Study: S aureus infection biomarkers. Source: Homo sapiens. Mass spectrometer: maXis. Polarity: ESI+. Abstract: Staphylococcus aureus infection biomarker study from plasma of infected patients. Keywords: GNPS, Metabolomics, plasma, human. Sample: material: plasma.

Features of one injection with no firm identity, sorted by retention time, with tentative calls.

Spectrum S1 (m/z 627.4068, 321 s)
  (325.148,8) <C13H25O9+>
  (325.198,100)
  (326.198,27)
  (359.181,7)
  (381.154,5)
  (472.068,4)
  (560.019,4)
  (624.031,30)
  (625.008,8)
ID: Ion formula probably C32H60NaO10+. Estimated probability 0.87.

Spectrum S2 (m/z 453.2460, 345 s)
  (125.101,3)
  (153.093,3)
  (211.094,6)
  (225.107,5) <C10H18NaO4+>
  (229.146,13)
  (243.159,10) <C13H23O4+>
  (251.122,5) <C12H20NaO4+>
  (453.245,100) <precursor>
ID: Likely formula C22H38O8 ([M+Na]+, ion C22H38NaO8+). This ion alone may not settle the call. Estimated probability 0.91.

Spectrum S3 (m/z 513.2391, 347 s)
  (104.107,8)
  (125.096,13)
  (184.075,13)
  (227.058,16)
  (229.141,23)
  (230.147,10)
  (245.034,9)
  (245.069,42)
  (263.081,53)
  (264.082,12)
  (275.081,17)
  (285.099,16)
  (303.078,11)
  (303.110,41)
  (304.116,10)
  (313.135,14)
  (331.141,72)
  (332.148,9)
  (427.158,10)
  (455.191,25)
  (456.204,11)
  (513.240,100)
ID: Ion formula probably C24H42KO9+. This ion alone may not settle the call.
